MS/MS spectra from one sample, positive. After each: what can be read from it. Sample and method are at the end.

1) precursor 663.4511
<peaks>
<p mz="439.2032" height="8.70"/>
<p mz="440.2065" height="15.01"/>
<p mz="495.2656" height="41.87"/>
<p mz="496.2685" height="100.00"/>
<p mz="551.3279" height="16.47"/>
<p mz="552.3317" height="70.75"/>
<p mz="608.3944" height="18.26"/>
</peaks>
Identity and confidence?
Likely Tris(2,4-di-tert-butylphenyl)phosphate, CC(C)(C)c1ccc(OP(=O)(Oc2ccc(C(C)(C)C)cc2C(C)(C)C)Oc2ccc(C(C)(C)C)cc2C(C)(C)C)c(C(C)(C)C)c1 (C42H63O4P, [M+H]+). tR 1262 s.

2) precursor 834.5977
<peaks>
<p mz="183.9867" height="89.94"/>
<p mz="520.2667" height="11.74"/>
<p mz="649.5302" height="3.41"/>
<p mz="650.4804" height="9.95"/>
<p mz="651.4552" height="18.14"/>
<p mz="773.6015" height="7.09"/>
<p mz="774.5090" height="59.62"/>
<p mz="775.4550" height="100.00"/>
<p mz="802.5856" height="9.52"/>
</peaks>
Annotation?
Ion formula probably C48H85NO8P+. A better scan would help confirm this. Much of the strong signal is not assigned to this ion. tR 1185 s.

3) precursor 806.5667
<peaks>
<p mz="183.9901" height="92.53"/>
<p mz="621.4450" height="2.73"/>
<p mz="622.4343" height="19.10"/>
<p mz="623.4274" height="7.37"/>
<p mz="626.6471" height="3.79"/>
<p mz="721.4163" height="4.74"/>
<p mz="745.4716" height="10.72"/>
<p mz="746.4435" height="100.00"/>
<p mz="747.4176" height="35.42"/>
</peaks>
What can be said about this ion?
Ion formula probably C46H81NO8P+. Much of the strong signal is not assigned to this ion. tR 1082 s.

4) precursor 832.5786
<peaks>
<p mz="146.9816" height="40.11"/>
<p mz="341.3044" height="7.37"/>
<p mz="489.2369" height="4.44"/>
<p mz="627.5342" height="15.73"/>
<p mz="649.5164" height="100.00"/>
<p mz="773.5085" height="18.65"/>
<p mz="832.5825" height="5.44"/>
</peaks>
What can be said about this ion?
Tentatively the lipid PC 38:4 (C46H84NO8P, [M+Na]+). Confidence 0.50. tR 1236 s.
Assigned peaks: 832.5825 = precursor; 773.5085 = C43H75NaO8P+ loss of C3H9N; 627.5342 = C41H71O4+; 489.2369 = C25H39NaO6P+; 341.3044 = C21H41O3+; 146.9816 = C2H5NaO4P+

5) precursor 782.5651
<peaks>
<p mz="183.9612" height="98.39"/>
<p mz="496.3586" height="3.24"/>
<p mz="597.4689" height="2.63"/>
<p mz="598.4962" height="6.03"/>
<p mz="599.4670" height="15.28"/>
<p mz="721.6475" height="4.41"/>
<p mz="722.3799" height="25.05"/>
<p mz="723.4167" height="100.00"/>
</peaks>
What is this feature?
Ion formula probably C44H81NO8P+. A better scan would help confirm this. Much of the strong signal is not assigned to this ion. tR 1135 s.

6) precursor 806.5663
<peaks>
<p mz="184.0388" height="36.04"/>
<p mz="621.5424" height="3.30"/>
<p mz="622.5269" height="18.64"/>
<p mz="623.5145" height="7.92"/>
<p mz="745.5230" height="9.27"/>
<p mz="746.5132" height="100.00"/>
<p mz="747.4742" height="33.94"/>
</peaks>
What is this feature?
Ion formula probably C46H81NO8P+. Confidence 0.56. tR 1072 s.
Assigned peaks: 746.5132 = C43H73NO7P+ loss of C3H8O; 623.5145 = C38H72O4P+; 184.0388 = C11H6NO2+

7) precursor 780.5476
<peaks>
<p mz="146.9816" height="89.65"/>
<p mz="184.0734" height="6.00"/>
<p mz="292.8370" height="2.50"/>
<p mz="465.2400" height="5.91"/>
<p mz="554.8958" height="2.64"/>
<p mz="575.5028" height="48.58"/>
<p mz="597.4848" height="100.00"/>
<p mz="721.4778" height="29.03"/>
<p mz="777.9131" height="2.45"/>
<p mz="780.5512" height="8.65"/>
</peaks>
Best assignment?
C42H80NNaO8P+; most likely C42H80NO8P as [M+Na]+. No structure assigned. Confidence 0.83. tR 1142 s.
Assigned peaks: 780.5512 = precursor; 721.4778 = C39H71NaO8P+ loss of C3H9N; 575.5028 = C37H67O4+; 146.9816 = C2H5NaO4P+

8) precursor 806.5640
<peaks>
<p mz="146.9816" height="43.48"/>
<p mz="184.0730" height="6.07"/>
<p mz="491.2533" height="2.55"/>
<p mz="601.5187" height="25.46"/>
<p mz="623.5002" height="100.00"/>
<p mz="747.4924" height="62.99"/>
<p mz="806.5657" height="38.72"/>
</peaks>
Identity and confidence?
Likely the lipid PC 36:3 (C44H82NO8P, [M+Na]+). Confidence 0.84. tR 1166 s.
Assigned peaks: 806.5657 = precursor; 747.4924 = C41H73NaO8P+ loss of C3H9N; 601.5187 = C39H69O4+; 146.9816 = C2H5NaO4P+

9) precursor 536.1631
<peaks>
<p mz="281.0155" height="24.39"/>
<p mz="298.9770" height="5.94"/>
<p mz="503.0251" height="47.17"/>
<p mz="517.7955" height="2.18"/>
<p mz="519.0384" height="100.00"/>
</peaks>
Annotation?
Reads as siloxane background ion. A better scan would help confirm this. Confidence 0.93. tR 1107 s.

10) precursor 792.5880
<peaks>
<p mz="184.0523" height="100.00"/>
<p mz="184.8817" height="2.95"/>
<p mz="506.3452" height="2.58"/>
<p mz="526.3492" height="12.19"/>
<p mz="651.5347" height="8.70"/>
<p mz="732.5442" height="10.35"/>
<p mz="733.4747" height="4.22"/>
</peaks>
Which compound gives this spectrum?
Tentatively the lipid PC 38:4 (C46H84NO8P, [M+H-H2O]+). Confidence 0.69. tR 1189 s.
Assigned peaks: 732.5442 = C44H77O6P+•; 651.5347 = C43H71O4+

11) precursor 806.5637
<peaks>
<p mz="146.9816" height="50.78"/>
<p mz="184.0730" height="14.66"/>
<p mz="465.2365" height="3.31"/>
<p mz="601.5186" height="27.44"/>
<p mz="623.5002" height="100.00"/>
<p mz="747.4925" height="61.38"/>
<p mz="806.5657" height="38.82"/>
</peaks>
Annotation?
Likely the lipid PC 36:3 (C44H82NO8P, [M+Na]+). Confidence 0.84. tR 1154 s.
Assigned peaks: 806.5657 = precursor; 747.4925 = C41H73NaO8P+ loss of C3H9N; 601.5186 = C39H69O4+; 146.9816 = C2H5NaO4P+

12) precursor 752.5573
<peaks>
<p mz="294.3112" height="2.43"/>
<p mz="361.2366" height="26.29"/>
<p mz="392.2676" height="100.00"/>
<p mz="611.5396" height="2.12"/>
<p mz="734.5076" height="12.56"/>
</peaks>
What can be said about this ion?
Ion formula probably C43H79NO7P+. Confidence 0.65. tR 1313 s.
Assigned peaks: 361.2366 = C22H33O4+

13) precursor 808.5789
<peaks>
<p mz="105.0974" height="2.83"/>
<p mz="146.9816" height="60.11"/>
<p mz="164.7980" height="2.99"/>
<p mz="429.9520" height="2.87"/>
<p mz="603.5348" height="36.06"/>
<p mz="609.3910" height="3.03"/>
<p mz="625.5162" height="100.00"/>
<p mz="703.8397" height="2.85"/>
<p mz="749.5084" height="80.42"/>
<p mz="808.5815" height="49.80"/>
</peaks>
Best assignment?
Ion formula probably C44H84NNaO8P+. Confidence 0.64. tR 1256 s.
Assigned peaks: 808.5815 = precursor; 749.5084 = C41H75NaO8P+ loss of C3H9N; 603.5348 = C39H71O4+; 146.9816 = C2H5NaO4P+

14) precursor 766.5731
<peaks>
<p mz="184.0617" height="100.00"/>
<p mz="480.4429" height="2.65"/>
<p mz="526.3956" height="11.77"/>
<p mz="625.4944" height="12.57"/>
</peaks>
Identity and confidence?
Ion formula C44H81NO7P+; adduct and structure open. A better scan would help confirm this. tR 1183 s.

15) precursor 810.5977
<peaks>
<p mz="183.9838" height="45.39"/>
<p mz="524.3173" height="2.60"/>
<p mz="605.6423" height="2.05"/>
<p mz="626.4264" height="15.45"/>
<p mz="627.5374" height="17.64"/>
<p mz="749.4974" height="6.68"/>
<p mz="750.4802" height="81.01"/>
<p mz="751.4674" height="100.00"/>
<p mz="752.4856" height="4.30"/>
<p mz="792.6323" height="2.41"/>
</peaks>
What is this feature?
Ion formula probably C46H85NO8P+. A better scan would help confirm this. Much of the strong signal is not assigned to this ion. tR 1252 s.

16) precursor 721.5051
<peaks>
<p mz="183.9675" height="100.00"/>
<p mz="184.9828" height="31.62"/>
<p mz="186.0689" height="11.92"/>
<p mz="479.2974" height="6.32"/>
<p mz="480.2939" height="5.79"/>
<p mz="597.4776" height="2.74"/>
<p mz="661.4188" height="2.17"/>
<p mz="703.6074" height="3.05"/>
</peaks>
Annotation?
Ion formula probably C38H73O12+. A better scan would help confirm this. Much of the strong signal is not assigned to this ion. tR 1274 s.

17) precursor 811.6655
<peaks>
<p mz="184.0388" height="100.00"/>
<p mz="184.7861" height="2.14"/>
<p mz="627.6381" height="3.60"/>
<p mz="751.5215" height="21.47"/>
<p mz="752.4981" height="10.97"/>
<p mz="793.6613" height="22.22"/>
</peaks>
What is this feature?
Ion formula probably C45H93N2NaO6P+. A better scan would help confirm this. tR 1328 s.

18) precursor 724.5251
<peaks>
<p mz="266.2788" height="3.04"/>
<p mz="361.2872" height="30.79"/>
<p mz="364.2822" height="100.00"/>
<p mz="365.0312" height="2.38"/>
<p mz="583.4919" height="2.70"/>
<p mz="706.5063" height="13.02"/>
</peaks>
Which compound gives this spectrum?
Ion formula probably C41H75NO7P+. A better scan would help confirm this. tR 1211 s.

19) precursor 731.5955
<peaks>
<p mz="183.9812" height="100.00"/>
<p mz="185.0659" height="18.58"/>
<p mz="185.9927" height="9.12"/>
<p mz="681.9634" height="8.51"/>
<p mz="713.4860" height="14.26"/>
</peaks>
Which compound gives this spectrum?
Ion formula probably C41H82N2O6P+. The selected precursor is its M+2 isotope peak. tR 1114 s.

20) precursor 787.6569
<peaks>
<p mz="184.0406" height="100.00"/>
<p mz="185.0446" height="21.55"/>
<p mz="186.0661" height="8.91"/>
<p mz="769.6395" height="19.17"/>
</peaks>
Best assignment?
Ion formula probably C45H90N2O6P+. The selected precursor is its M+2 isotope peak. tR 1332 s.

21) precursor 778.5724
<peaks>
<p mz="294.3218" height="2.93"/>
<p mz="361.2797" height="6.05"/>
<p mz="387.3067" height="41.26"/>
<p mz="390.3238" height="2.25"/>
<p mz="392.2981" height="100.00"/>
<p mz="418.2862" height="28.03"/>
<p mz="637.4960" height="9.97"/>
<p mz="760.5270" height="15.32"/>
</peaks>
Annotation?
Ion formula C45H81NO7P+; adduct and structure open. A better scan would help confirm this. tR 1310 s.

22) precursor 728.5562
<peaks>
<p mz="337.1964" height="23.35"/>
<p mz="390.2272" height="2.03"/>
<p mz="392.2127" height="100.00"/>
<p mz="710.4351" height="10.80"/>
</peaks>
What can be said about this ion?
Ion formula probably C41H79NO7P+. tR 1322 s.

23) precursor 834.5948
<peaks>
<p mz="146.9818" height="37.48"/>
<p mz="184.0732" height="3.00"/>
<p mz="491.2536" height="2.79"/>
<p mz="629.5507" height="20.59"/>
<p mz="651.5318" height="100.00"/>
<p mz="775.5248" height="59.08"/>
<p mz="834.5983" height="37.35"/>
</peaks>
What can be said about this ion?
Ion formula probably C46H86NNaO8P+. Class: Glycerophospholipids. Confidence 0.59. tR 1286 s.
Assigned peaks: 834.5983 = precursor; 775.5248 = C43H77NaO8P+ loss of C3H9N; 629.5507 = C41H73O4+; 146.9818 = C2H5NaO4P+

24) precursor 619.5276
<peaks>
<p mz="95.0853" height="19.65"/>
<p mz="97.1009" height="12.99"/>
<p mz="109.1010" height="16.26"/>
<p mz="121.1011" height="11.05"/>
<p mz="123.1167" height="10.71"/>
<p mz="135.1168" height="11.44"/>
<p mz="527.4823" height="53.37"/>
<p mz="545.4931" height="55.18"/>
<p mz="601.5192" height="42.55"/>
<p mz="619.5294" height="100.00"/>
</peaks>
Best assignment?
Ion formula probably C39H71O5+. tR 1345 s.
Assigned peaks: 619.5294 = precursor; 601.5192 = C39H69O4+ loss of H2O; 545.4931 = C36H65O3+ loss of C3H6O2; 527.4823 = C36H63O2+ loss of C3H8O3; 135.1168 = C10H15+; 123.1167 = C9H15+; 121.1011 = C9H13+; 109.1010 = C8H13+; 97.1009 = C7H13+; 95.0853 = C7H11+

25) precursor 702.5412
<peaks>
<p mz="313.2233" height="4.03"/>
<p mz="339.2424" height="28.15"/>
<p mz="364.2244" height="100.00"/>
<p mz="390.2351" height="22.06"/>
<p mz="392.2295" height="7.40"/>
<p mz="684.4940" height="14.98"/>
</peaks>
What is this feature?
Ion formula C39H77NO7P+; adduct and structure open. A better scan would help confirm this. Confidence 0.95. tR 1303 s.
Assigned peaks: 364.2244 = C17H35NO5P+

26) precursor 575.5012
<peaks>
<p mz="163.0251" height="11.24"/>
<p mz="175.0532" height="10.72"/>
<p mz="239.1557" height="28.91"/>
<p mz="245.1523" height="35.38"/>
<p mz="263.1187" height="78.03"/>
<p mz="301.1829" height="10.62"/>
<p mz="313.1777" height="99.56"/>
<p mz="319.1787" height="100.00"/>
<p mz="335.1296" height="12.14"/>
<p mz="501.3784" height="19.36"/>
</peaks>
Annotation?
Ion formula C37H67O4+; adduct and structure open. A better scan would help confirm this. Much of the strong signal is not assigned to this ion. tR 1339 s.

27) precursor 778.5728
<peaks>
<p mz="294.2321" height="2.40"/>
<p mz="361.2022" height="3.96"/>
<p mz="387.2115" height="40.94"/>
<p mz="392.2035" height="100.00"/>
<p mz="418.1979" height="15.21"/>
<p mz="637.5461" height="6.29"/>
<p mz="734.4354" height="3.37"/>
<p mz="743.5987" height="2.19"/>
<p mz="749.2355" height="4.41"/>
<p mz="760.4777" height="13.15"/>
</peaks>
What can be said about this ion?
Ion formula C45H81NO7P+; adduct and structure open. A better scan would help confirm this. tR 1318 s.

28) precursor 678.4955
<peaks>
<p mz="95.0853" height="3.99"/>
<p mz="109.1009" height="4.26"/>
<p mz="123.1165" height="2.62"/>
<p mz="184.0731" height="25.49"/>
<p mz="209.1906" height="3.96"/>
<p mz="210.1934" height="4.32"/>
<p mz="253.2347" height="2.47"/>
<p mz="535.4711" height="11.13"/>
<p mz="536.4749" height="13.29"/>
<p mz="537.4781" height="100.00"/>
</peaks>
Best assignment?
Ion formula probably C36H71NO8P+. The selected precursor is its M+2 isotope peak. Confidence 0.53. tR 1082 s.

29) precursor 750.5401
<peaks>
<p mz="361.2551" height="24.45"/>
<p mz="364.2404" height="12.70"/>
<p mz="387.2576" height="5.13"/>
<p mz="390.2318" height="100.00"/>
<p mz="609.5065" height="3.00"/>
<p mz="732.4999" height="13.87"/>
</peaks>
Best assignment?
Likely the lipid PE 38:4 (C43H78NO8P, [M+H-H2O]+). Confidence 0.77. tR 1222 s.
Assigned peaks: 390.2318 = C23H35O3P+•

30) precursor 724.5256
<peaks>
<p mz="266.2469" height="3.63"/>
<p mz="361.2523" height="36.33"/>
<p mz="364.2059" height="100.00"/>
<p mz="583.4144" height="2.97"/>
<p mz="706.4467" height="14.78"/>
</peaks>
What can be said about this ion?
Ion formula probably C41H75NO7P+. A better scan would help confirm this. tR 1203 s.

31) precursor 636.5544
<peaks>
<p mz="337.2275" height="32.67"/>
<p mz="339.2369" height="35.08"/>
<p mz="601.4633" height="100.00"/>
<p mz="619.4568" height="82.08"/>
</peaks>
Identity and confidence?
Ion formula C39H74NO5+; adduct and structure open. A better scan would help confirm this. Much of the strong signal is not assigned to this ion. tR 1349 s.

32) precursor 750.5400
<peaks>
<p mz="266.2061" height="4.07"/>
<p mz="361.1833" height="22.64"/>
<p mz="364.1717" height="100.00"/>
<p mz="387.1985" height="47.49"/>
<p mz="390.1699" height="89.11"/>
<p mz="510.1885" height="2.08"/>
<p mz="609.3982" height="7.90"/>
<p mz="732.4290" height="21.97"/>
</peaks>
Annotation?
Ion formula C43H77NO7P+; adduct and structure open. A better scan would help confirm this. tR 1211 s.

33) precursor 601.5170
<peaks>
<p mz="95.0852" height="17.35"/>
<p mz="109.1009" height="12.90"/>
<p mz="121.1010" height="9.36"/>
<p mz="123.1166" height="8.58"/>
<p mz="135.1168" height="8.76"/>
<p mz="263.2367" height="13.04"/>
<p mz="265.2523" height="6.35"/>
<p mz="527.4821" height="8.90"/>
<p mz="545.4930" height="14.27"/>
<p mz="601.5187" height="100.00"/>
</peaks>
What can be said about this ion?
Ion formula probably C39H69O4+. Confidence 0.85. tR 1342 s.
Assigned peaks: 601.5187 = precursor; 545.4930 = C36H65O3+ loss of C3H4O; 527.4821 = C36H63O2+ loss of C3H6O2; 265.2523 = C18H33O+; 263.2367 = C18H31O+; 135.1168 = C10H15+; 123.1166 = C9H15+; 121.1010 = C9H13+; 109.1009 = C8H13+; 95.0852 = C7H11+

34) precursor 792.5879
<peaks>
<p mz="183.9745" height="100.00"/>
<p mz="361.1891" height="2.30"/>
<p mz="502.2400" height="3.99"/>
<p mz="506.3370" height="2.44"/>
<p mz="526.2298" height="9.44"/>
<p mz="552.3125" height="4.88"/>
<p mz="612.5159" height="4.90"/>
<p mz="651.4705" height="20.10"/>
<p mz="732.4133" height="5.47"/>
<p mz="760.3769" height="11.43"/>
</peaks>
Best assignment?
Ion formula probably C46H83NO7P+. Much of the strong signal is not assigned to this ion. tR 1181 s.

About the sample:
Organism or sample type: Homo sapiens
Mass spectrometer: LTQ Velos ETD
Method: LC-MS/MS lipidomics positive mode
Clinical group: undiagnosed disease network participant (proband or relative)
Material: blood plasma
Study: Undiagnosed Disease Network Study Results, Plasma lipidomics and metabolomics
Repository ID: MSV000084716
